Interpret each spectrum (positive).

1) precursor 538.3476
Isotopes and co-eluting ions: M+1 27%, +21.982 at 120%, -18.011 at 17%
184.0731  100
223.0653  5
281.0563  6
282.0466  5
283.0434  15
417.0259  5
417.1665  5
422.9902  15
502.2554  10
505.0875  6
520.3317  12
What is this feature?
Tentative composition C26H53NO8P+. RT = 3.1 min.
Fragment ions: 184.0731 C5H15NO4P+

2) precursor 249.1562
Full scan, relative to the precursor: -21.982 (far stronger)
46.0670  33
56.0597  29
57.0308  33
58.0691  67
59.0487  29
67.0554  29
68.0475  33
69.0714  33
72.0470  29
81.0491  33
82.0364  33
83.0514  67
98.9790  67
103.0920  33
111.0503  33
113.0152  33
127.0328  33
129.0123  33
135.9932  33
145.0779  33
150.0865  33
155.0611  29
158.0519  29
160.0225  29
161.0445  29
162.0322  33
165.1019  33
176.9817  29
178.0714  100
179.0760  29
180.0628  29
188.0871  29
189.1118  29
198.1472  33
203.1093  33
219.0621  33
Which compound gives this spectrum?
The ion is C12H22N2NaO2+. This ion alone may not settle the call. Some main peaks are unassigned, so the spectrum may be mixed. RT = 3.1 min

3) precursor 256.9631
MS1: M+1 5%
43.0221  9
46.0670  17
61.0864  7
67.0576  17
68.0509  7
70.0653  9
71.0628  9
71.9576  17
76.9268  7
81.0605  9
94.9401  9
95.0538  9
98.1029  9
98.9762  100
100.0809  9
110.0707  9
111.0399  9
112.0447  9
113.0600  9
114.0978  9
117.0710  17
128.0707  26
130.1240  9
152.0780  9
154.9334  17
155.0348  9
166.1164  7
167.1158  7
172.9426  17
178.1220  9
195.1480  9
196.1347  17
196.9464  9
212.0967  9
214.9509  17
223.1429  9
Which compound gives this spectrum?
By mass alone: 46.0670 C2H8N+. No confident formula. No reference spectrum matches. RT = 3.1 min

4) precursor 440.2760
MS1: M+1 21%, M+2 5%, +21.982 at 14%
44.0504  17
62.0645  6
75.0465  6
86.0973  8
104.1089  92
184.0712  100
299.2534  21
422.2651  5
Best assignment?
The ion is C20H43NO7P+. Likely class: Glycerophospholipids. This scan alone may not settle the call. RT = 3.1 min.
Fragment ions: 104.1089 C5H14NO+; 86.0973 C5H12N+; 44.0504 C2H6N+

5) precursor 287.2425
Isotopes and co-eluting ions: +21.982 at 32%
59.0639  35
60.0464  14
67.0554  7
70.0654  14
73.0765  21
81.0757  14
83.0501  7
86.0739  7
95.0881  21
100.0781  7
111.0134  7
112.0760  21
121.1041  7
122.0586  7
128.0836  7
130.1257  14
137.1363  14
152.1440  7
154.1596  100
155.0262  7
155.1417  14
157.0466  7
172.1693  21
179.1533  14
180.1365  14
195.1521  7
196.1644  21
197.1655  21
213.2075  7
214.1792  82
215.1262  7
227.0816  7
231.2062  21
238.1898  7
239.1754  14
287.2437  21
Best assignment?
By mass alone: 154.1596 C10H20N+, 73.0765 C3H9N2+, 70.0654 C4H8N+, 67.0554 C5H7+, 60.0464 C2H6NO+. No confident formula. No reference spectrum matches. RT = 3.1 min

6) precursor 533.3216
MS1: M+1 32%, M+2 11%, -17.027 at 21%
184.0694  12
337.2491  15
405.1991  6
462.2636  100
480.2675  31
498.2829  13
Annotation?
Tentative composition C26H49N2O7S+. This ion alone may not settle the call. RT = 3.1 min

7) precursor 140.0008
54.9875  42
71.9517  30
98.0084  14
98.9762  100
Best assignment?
Reads as inorganic or metal-containing ion. RT = 3.1 min

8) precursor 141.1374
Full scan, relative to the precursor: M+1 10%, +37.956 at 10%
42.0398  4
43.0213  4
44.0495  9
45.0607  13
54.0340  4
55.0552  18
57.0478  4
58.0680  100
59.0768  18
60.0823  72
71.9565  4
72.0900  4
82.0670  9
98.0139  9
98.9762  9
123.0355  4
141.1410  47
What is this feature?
By mass alone: 60.0823 C3H10N+, 44.0495 C2H6N+. No confident formula. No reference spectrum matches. RT = 3.1 min

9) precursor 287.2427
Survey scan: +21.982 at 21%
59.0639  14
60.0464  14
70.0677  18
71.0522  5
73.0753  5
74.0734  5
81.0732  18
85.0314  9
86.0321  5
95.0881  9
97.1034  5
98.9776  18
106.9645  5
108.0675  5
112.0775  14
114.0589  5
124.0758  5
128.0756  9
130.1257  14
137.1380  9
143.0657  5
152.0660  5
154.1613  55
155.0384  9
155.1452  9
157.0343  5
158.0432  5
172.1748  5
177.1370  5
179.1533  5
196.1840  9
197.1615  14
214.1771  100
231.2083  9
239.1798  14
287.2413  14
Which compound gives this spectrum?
By mass alone: 60.0464 C2H6NO+. No confident formula. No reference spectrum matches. RT = 3.1 min

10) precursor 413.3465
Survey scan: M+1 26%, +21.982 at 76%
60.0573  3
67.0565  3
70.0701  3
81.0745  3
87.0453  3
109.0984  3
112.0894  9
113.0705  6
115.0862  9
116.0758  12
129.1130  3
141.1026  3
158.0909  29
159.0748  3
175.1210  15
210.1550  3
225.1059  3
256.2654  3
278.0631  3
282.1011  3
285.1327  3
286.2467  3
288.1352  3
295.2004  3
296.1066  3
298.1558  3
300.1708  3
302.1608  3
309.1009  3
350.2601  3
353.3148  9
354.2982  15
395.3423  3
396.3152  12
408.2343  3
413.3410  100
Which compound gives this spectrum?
Precursor loses H2O to 395.3423. By mass alone: 129.1130 C5H13N4+, 115.0862 C5H11N2O+, 87.0453 C4H7O2+. No confident formula. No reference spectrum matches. RT = 3.1 min

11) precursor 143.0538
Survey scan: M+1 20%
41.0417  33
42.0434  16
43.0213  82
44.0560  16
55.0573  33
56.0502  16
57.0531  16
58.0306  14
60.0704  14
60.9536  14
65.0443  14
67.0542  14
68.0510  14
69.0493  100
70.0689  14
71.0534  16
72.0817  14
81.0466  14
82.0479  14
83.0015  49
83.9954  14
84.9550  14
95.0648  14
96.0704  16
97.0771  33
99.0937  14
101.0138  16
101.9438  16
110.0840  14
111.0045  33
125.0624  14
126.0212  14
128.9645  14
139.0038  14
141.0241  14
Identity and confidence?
By mass alone: 97.0771 C5H9N2+, 81.0466 C4H5N2+, 68.0510 C4H6N+. No confident formula. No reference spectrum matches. RT = 3.1 min

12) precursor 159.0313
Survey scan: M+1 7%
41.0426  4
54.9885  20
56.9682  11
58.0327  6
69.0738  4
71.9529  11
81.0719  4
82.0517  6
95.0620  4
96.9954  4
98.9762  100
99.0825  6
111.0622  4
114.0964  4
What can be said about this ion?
Reads as inorganic or metal-containing ion. RT = 3.1 min

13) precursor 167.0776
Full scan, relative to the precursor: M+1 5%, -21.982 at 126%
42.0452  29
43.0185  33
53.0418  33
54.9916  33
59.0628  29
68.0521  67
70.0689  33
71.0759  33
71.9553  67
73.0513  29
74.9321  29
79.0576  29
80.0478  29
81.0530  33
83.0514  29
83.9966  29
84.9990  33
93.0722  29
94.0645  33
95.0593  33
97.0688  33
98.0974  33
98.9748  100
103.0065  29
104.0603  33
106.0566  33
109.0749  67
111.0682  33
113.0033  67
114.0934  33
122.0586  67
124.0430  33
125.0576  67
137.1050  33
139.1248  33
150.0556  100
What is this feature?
The ion is C6H12N2NaO2+. This ion alone may not settle the call. Some main peaks are unassigned, so the spectrum may be mixed. RT = 3.1 min

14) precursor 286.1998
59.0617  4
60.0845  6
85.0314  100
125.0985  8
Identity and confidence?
Tentative composition C15H28NO4+. This spectrum alone may not be enough to confirm it. Some main peaks are unassigned, so the spectrum may be mixed. RT = 3.1 min

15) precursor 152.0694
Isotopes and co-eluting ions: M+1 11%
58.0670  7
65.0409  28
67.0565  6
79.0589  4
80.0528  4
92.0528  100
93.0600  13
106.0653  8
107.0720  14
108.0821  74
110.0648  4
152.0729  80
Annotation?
The ion is C8H10NO2+. RT = 3.2 min

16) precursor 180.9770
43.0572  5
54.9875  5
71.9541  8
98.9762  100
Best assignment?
Reads as inorganic or metal-containing ion. RT = 3.2 min

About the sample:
Sample origin: Haliotis discus hannai
Instrument: ABI Sciex 5600 TripleTOF
Sample metadata: acclimation: 30 °C for 62 days; method: positive ion mode, HILIC; treatment: 31 °C acute heat for 3 hours; material: hepatopancreas; heat exposure: group H exposure to 31°C for 3hours; chromatography: HILIC; Acquity UPLC BEH Amide (100 x 2.1mm, 1.7µm)
Study: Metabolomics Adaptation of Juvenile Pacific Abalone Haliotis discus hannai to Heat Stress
